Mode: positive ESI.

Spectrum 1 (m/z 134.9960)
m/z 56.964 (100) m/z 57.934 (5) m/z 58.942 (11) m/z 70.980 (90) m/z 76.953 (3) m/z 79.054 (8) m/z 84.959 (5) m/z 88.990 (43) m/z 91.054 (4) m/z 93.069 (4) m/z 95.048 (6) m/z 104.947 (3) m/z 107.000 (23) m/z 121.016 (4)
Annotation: Reads as calcium adduct ion (CaC2H7O4+). (p = 0.93). Retention 868 s.

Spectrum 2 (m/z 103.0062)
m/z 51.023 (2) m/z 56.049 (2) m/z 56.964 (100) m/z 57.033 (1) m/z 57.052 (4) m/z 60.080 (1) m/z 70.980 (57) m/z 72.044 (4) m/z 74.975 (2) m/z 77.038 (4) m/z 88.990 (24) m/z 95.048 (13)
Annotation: Reads as calcium adduct ion (CaC2H7O2+). (p = 0.65). Retention 869 s.

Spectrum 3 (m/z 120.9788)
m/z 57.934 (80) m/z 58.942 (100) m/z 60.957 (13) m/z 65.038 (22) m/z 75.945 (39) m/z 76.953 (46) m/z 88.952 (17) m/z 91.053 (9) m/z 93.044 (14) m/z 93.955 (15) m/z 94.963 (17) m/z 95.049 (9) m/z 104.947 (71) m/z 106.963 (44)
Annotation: Reads as inorganic or metal-containing ion. (p = 0.80). Retention 871 s.

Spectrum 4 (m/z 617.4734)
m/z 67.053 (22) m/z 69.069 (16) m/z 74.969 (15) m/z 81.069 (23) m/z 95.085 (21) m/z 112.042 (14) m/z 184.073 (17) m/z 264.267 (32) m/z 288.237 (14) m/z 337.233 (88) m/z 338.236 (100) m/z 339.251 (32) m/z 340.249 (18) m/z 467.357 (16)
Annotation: Ion formula C36H66NaO6+; adduct and structure open. Another ion of the same compound would help confirm this. (p = 0.94). Retention 866 s.

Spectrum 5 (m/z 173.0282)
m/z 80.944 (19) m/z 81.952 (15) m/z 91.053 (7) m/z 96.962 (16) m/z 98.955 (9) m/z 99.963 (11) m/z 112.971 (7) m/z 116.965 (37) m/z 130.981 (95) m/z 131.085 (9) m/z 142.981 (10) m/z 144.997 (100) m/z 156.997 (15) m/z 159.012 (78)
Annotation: Reads as inorganic or metal-containing ion. A better scan would help confirm this. (p = 0.78). Retention 873 s.

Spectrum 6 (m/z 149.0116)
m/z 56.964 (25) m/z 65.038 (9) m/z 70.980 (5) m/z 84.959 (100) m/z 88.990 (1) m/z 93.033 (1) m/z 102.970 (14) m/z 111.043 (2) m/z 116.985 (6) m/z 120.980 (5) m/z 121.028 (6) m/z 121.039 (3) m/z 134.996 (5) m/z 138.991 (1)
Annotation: Reads as calcium adduct ion (CaC3H9O4+). A better scan would help confirm this. (p = 0.94). Retention 870 s.

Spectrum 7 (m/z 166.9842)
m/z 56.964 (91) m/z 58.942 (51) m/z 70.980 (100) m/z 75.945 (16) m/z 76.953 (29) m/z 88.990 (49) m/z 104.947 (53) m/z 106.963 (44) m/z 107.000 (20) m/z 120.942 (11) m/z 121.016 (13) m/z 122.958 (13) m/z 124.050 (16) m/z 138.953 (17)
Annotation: Reads as inorganic or metal-containing ion. (p = 0.80). Retention 872 s.

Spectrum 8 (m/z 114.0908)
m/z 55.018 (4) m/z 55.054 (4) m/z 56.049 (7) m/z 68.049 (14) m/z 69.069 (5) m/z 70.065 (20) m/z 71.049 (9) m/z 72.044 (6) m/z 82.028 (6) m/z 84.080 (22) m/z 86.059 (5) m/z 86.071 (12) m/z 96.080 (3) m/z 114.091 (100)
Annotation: Peaks explained: 84.080 C5H10N+, 70.065 C4H8N+. C6H12NO+; most likely C6H11NO as [M+H]+. No structure assigned. (p = 0.70). Retention 874 s.
Possible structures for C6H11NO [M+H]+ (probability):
0.16 Caprolactam, OC1=NCCCCC1
0.05 2-imino-4-methylpentanal, CC(C)CC(=N)C=O
0.05 2-iminohexanal, CCCCC(=N)C=O
0.74 other

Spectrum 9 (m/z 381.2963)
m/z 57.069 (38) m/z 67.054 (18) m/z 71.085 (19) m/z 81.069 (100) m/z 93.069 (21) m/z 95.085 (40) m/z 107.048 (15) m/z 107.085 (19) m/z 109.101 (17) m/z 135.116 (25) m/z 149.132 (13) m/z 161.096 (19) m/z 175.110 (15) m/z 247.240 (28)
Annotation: Likely the lipid MG 18:0 (C21H42O4, [M+Na]+). Another ion of the same compound would help confirm this. (p = 0.76). Retention 871 s.

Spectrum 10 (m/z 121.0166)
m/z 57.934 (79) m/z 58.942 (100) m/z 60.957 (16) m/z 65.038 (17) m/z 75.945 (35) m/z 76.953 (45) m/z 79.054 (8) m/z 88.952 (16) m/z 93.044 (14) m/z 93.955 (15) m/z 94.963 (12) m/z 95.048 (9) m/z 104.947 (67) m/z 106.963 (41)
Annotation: Reads as inorganic or metal-containing ion. (p = 0.80). Retention 874 s.

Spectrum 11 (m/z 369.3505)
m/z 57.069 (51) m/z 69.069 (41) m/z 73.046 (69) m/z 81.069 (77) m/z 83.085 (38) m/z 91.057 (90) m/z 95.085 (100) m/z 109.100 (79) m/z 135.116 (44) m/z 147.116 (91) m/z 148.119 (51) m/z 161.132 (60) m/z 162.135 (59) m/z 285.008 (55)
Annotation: Ion formula C27H45+; adduct and structure open. A better scan would help confirm this. (p = 0.96). Retention 868 s.
Possible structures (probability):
0.04 Cholesterol, CC(C)CCCC(C)C1CCC2C3CC=C4CC(O)CCC4(C)C3CCC12C as [M+H-H2O]+
0.03 Cholestan-3-One, CC(C)CCCC(C)C1CCC2C3CCC4CC(=O)CCC4(C)C3CCC12C as [M+H-H2O]+
0.03 9,10-seco-5,7,10(19)-cholestatriene, C=C1CCCCC1=CC=C1CCCC2(C)C1CCC2C(C)CCCC(C)C as [M+H]+
0.90 other

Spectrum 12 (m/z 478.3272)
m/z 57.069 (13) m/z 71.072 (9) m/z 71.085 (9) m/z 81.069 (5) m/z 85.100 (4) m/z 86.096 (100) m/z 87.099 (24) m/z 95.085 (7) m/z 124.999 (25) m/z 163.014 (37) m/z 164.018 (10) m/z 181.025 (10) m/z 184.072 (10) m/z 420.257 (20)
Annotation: Peaks explained: 163.014 C5H8O4P+, 86.096 C5H12N+. Tentatively the lipid LPC 16:0 (C24H50NO7P, [M+H-H2O]+). (p = 0.54). Retention 871 s.

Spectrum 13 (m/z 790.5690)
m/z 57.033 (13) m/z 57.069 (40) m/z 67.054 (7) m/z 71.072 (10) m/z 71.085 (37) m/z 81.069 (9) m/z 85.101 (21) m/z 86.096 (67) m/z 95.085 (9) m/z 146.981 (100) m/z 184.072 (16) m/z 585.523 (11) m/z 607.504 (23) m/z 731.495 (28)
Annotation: Main product ions: 146.981 C2H5NaO4P+, 86.096 C5H12N+, 57.069 C4H9+. Tentatively the lipid PC O-36:4 (C44H82NO7P, [M+Na]+). (p = 0.54). Retention 867 s.

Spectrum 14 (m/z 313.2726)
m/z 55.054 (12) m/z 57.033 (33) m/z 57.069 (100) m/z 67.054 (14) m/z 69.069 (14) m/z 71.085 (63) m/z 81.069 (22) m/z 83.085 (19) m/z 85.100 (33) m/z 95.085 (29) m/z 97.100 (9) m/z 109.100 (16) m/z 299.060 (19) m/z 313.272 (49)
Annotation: Assigned ions: 85.100 C6H13+, 71.085 C5H11+, 57.069 C4H9+. Tentatively the lipid MG 16:0 (C19H38O4, [M+H-H2O]+). (p = 0.63). Retention 871 s.

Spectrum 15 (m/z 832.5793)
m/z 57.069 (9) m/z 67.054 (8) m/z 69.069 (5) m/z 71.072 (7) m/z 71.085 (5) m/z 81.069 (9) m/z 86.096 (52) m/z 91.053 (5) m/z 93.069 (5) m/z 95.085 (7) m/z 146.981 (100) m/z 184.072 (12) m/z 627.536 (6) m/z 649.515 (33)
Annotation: Fragment formulas: 649.515 C43H69O4+, 146.981 C2H5NaO4P+, 86.096 C5H12N+, 81.069 C6H9+, 67.054 C5H7+, 57.069 C4H9+. C46H84NNaO8P+; most likely C46H84NO8P as [M+Na]+. No structure assigned. Likely class: Glycerophospholipids. (p = 0.84). Retention 870 s.

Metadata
Organism or sample type: Homo sapiens
Instrument: Orbitrap Fusion Lumos
Sample metadata: extract: cold ethanol protein precipitation; method: C18 HSS T3, positive mode; material: plasma (NIST SRM 1950)
Title: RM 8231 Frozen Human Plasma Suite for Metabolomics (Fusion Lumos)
